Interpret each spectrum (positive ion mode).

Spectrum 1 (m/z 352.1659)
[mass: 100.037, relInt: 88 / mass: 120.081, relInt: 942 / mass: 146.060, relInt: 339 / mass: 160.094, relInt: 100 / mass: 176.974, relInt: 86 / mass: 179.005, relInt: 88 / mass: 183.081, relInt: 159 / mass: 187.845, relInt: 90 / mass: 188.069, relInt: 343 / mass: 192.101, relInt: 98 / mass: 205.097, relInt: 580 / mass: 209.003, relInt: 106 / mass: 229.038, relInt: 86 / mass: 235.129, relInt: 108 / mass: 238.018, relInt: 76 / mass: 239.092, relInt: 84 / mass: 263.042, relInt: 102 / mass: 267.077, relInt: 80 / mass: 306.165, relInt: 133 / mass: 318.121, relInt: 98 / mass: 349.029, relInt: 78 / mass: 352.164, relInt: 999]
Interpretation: Likely H-phe-trp-oh, NC(Cc1ccccc1)C(=O)NC(Cc1c[nH]c2ccccc12)C(=O)O or a close isomer (C20H21N3O3, [M+H]+). Confidence 0.74. Elutes at 2.6 min.
Candidates for C20H21N3O3 [M+H]+, with the chance of each: H-phe-trp-oh, NC(Cc1ccccc1)C(=O)NC(Cc1c[nH]c2ccccc12)C(=O)O (45%); other (55%)
Peak assignments: 352.164: C20H22N3O3+ precursor; 267.077: C15H11N2O3+ loss of C5H11N; 205.097: C11H13N2O2+; 183.081: C13H11O+; 146.060: C9H8NO+; 120.081: C8H10N+

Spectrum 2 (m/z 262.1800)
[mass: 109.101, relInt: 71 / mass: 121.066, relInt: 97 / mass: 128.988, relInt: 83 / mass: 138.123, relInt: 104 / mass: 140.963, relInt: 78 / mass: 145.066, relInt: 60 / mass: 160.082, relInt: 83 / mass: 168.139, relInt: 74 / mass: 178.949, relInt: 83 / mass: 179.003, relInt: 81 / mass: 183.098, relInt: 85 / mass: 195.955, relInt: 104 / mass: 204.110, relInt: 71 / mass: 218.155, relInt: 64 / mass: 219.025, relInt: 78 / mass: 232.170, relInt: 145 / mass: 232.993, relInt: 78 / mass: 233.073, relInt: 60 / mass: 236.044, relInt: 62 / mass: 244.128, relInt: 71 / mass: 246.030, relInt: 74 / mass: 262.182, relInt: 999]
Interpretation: Ion formula probably C16H24NO2+. Elutes at 2.7 min.

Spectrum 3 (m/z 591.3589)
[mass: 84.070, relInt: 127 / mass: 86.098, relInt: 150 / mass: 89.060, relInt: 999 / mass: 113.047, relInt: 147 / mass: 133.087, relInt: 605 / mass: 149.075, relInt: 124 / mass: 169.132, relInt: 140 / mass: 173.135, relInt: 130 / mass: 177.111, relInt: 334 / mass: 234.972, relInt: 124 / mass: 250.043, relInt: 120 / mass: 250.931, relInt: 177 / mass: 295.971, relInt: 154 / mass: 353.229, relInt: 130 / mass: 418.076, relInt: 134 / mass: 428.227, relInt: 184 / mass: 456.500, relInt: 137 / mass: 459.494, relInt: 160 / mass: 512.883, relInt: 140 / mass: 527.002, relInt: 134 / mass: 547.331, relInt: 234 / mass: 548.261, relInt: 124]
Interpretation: Low-mass fragments fit 89.060 C4H9O2+. Often a marker: 89.060 (polyethylene glycol unit); isomers are possible. Elutes at 2.7 min.

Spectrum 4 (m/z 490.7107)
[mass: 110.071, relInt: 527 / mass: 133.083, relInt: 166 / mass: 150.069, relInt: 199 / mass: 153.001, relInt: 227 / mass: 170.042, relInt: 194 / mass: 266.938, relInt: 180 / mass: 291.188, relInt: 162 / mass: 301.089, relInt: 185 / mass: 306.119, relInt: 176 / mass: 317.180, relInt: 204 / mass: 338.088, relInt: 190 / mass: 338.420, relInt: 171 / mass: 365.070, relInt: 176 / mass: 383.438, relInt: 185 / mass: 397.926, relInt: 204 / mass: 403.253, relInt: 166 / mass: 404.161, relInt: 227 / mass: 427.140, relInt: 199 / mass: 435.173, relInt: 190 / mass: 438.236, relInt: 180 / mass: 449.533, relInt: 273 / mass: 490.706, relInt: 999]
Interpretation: Low-mass fragments fit 110.071 C5H8N3+. Often a marker: 110.071 (histidine immonium); isomers are possible. Elutes at 2.8 min.

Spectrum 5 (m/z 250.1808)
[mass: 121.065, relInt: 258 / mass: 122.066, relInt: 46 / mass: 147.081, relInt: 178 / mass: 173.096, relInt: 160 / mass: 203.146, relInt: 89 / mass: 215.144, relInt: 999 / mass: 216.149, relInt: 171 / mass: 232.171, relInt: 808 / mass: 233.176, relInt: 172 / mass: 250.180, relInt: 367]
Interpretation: Likely N,N-Didesmethylvenlafaxine, COc1ccc(C(CN)C2(O)CCCCC2)cc1 (C15H23NO2, [M+H]+). Class: Phenol ethers. Confidence 0.84. Elutes at 2.8 min.
Candidates for C15H23NO2 [M+H]+, with the chance of each: N,N-Didesmethylvenlafaxine, COc1ccc(C(CN)C2(O)CCCCC2)cc1 (84%); other (16%)
Peak assignments: 250.180: C15H24NO2+ precursor; 232.171: C15H22NO+ loss of H2O; 215.144: C15H19O+ loss of H2O + NH3; 173.096: C12H13O+ loss of C3H11NO; 147.081: C10H11O+; 121.065: C8H9O+

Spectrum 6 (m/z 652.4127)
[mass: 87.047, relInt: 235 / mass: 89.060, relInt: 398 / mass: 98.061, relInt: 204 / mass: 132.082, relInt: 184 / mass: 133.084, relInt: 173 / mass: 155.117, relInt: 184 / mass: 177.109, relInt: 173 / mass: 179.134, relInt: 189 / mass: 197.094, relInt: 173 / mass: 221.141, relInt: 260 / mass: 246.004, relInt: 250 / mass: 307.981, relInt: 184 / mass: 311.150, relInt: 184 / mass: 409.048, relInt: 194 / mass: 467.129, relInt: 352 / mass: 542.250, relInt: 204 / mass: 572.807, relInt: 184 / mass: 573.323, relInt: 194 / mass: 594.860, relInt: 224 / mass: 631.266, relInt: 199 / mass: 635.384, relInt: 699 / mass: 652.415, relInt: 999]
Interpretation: Ion formula probably C28H62NO15+. Some main peaks are unassigned, so the spectrum may be mixed. Elutes at 2.8 min.

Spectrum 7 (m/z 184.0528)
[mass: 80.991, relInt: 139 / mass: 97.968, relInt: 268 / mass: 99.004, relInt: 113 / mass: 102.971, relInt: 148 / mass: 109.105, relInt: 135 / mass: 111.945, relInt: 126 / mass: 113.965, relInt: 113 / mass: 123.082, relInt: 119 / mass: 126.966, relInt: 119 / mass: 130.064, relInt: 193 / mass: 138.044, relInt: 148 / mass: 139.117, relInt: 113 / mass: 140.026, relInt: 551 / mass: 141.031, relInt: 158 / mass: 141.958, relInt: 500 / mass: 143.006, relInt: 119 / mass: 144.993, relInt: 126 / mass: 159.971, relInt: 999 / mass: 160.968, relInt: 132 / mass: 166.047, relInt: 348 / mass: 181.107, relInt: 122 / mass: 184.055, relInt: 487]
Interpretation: Ion formula probably C9H11ClNO+. Possibly formed in the source. Some main peaks are unassigned, so the spectrum may be mixed. Elutes at 2.9 min.

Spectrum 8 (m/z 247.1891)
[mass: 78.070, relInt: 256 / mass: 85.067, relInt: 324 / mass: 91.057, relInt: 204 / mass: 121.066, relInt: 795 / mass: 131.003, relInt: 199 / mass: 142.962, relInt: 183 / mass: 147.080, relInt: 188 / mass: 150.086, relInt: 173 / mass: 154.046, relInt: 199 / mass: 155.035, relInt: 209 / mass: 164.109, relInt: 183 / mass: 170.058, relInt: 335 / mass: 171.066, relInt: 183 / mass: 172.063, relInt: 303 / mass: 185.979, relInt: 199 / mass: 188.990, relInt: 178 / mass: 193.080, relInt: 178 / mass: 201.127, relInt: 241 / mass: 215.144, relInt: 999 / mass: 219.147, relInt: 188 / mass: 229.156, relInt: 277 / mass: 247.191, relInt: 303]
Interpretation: Ion formula probably C16H24NO+. What was isolated is the M+1 isotope of that ion. Elutes at 2.9 min.

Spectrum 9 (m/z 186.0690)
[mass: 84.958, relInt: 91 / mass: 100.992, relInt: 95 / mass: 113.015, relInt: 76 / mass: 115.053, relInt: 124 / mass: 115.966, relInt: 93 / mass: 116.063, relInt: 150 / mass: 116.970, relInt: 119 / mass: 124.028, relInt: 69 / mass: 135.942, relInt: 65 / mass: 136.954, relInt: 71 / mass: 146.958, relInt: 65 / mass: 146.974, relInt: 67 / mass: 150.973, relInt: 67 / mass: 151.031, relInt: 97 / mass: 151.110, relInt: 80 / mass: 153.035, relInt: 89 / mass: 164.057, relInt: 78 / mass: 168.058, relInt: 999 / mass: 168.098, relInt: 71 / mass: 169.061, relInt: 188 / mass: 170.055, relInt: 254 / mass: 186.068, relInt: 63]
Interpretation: Ion C9H13ClNO+, likely [M+H]+ of C9H12ClNO; structure open. A better scan would help confirm this. Confidence 0.92. Elutes at 2.9 min.
Peak assignments: 186.068: C9H13ClNO+ precursor; 168.058: C9H11ClN+ loss of H2O; 151.031: C9H8Cl+ loss of H2O + NH3; 116.063: C9H8+•; 113.015: C6H6Cl+ loss of C3H7NO

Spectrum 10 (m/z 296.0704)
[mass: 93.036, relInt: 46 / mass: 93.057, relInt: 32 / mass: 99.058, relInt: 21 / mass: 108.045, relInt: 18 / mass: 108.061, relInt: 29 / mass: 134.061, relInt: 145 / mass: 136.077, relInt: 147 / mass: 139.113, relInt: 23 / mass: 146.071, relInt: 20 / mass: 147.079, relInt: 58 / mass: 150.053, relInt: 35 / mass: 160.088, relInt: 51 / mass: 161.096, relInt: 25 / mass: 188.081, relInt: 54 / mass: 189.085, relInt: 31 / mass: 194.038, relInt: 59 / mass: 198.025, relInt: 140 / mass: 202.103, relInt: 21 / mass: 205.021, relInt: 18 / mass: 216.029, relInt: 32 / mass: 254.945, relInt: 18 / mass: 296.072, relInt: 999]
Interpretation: Ion formula C12H14N3O4S+; adduct and structure open. Confidence 1.00. Elutes at 3.0 min.
Peak assignments: 296.072: C12H14N3O4S+ precursor; 216.029: C11H6NO4+ loss of CH8N2S; 198.025: C11H6N2S+•; 194.038: C8H8N3OS+; 188.081: C10H10N3O+; 161.096: C11H13O+; 160.088: C11H12O+•; 147.079: C8H9N3+•; 146.071: C8H8N3+; 134.061: C8H8NO+; 108.045: C6H6NO+; 93.057: C6H7N+•

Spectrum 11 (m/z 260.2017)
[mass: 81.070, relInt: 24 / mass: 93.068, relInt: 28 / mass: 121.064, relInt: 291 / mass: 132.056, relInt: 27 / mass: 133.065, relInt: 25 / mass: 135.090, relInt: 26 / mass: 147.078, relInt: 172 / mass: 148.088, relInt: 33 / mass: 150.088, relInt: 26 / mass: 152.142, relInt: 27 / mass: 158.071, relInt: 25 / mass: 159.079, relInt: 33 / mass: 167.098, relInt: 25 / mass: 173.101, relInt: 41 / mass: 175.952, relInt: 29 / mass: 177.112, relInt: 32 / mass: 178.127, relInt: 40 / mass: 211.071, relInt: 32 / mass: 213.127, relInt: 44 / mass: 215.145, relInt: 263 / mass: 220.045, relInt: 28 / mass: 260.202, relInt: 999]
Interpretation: Ion formula C17H26NO+; adduct and structure open. Elutes at 3.0 min.

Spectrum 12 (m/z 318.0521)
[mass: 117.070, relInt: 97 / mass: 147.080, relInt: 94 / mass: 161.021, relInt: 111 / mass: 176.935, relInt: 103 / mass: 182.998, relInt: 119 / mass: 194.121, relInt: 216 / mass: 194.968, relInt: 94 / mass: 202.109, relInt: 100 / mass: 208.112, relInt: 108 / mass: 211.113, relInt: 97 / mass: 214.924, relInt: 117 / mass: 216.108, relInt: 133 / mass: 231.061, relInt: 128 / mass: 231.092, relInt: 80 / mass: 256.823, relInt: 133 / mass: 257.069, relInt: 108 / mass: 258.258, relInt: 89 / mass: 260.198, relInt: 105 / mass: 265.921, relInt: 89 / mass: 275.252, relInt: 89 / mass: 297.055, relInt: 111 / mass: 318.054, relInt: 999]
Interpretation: Ion formula C12H13N3NaO4S+; adduct and structure open. This ion alone may not settle the call. Elutes at 3.0 min.

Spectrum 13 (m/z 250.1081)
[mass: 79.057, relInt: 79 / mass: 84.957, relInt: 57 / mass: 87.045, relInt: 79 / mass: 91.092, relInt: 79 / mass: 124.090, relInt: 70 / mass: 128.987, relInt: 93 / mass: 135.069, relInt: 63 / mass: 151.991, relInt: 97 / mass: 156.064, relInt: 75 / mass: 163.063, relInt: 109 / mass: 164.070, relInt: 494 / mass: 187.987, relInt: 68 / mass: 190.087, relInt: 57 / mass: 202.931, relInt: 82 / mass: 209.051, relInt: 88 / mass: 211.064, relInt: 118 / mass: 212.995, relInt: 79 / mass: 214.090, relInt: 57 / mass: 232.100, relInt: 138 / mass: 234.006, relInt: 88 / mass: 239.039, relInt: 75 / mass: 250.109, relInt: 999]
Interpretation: Candidate ion formulas, none certain: C13H16NO4+ (31% of fragment height). If right, neutral C13H15NO4, [M+H]+. If C13H16NO4+: main product ions: 190.087 C11H12NO2+, 164.070 C9H10NO2+, 87.045 C4H7O2+. Neutral losses: C2H4O2 to 190.087. Elutes at 3.0 min.

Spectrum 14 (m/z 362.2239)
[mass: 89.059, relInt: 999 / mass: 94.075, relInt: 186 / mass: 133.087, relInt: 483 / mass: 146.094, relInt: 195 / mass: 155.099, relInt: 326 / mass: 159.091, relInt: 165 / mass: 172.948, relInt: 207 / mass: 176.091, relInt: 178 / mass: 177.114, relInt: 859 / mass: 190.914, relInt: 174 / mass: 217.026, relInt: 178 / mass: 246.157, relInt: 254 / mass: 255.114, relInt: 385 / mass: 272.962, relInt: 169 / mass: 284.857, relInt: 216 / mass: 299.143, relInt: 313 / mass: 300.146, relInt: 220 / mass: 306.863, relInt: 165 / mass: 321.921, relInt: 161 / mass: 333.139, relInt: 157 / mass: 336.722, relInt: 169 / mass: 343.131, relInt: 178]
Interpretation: Low-mass fragments fit 133.087 C6H13O3+, 89.059 C4H9O2+. Often a marker: 133.087 (polyethylene glycol unit), 89.059 (polyethylene glycol unit); isomers are possible. Elutes at 3.0 min.

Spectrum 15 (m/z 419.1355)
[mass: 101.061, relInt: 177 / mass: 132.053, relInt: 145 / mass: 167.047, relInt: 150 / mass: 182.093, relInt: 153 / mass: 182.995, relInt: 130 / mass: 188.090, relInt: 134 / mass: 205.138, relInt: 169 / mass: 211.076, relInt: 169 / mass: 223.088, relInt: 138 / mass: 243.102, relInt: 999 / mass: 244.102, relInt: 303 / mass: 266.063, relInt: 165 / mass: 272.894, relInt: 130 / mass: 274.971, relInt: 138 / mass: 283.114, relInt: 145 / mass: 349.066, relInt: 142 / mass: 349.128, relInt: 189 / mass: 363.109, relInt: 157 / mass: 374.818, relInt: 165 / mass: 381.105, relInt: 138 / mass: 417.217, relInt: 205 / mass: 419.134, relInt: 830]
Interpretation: Neutral losses: C6H8O6 to 243.102. Low-mass fragments fit 101.061 C5H9O2+. Elutes at 3.1 min.

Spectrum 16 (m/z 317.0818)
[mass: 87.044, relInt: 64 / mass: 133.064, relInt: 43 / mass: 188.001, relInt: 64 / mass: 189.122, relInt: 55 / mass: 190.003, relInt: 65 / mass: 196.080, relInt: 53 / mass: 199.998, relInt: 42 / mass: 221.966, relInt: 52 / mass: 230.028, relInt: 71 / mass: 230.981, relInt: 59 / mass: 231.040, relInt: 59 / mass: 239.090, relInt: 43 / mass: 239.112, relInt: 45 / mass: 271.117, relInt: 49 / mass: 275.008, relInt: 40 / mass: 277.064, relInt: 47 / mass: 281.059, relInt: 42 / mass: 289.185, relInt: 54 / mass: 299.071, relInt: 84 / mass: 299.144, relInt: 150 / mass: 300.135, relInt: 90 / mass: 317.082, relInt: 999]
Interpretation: Neutral losses: H2O to 299.071, 2 H2O to 281.059. Low-mass fragments fit 87.044 C4H7O2+. Elutes at 3.2 min.

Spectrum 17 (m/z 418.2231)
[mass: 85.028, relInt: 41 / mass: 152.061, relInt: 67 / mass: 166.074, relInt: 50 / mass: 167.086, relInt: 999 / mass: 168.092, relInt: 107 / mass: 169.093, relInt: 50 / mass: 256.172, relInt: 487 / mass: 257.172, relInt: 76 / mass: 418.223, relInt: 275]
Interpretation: Ion formula probably C23H32NO6+. A better scan would help confirm this. Confidence 0.84. Elutes at 3.3 min.
Peak assignments: 418.223: C23H32NO6+ precursor; 167.086: C13H11+; 85.028: C4H5O2+

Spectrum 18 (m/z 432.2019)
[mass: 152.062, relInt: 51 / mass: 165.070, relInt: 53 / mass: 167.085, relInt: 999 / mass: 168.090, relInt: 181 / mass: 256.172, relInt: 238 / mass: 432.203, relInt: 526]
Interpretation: Ion formula probably C23H30NO7+. A better scan would help confirm this. Confidence 0.83. Elutes at 3.3 min.
Peak assignments: 432.203: C23H30NO7+ precursor; 167.085: C13H11+; 165.070: C13H9+

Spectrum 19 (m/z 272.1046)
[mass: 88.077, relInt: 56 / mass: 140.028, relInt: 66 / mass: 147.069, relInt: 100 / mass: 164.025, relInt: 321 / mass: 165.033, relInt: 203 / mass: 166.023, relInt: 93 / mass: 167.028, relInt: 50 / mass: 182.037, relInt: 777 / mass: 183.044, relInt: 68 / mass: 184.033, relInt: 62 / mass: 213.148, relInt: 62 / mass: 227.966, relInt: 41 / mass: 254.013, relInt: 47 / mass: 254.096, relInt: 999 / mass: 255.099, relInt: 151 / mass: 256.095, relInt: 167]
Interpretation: Ion formula probably C13H19ClNO3+. A better scan would help confirm this. Elutes at 3.3 min.

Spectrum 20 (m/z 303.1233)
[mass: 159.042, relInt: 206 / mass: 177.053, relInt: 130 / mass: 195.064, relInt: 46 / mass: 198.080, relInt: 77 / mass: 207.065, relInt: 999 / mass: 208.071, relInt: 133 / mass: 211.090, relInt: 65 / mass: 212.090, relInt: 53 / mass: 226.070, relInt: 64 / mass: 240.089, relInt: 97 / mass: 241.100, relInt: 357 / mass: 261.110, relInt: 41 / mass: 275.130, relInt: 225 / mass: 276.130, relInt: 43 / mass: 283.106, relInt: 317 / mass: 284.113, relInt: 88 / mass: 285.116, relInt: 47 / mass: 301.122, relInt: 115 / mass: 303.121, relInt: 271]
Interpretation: Ion formula probably C17H19O5+. Elutes at 3.3 min.

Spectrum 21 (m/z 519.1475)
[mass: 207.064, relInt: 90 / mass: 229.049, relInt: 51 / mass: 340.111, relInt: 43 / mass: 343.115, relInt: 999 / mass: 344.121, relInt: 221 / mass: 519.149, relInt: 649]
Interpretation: Likely mycophenolic acid acyl glucuronide, COc1c(C)c2c(c(O)c1CC=C(C)CCC(=O)OC1OC(C(=O)O)C(O)C(O)C1O)C(=O)OC2 or a close isomer (C23H28O12, [M+Na]+). Confidence 0.72. Elutes at 3.3 min.
Candidates for C23H28O12 [M+Na]+, with the chance of each: mycophenolic acid acyl glucuronide, COc1c(C)c2c(c(O)c1CC=C(C)CCC(=O)OC1OC(C(=O)O)C(O)C(O)C1O)C(=O)OC2 (72%); mycophenolic acid glucuronide, COc1c(C)c2c(c(OC3OC(C(=O)O)C(O)C(O)C3O)c1CC=C(C)CCC(=O)O)C(=O)OC2 (11%); other (17%)
Peak assignments: 519.149: C23H28NaO12+ precursor; 343.115: C17H20NaO6+

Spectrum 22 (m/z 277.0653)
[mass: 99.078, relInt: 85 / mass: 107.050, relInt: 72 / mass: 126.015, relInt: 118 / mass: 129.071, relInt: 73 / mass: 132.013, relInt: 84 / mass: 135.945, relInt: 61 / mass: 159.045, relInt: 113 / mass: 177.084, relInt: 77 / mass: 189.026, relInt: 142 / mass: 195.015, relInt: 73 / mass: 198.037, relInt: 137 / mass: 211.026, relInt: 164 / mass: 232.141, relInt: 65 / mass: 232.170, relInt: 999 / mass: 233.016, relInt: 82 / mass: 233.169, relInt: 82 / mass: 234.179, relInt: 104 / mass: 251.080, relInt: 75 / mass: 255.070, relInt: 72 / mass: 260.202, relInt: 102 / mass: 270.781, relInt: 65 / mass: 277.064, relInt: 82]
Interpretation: Low-mass fragments fit 129.071 C10H9+. Elutes at 3.3 min.

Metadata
Species: Homo sapiens
Acquired on: maXis 4G
Study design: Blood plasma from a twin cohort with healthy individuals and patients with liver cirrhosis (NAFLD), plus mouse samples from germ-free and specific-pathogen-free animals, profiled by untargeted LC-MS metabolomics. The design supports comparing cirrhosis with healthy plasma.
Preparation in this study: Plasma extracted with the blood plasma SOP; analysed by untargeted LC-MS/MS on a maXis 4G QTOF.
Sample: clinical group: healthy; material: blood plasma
Project: Nobel twin study blood plasma
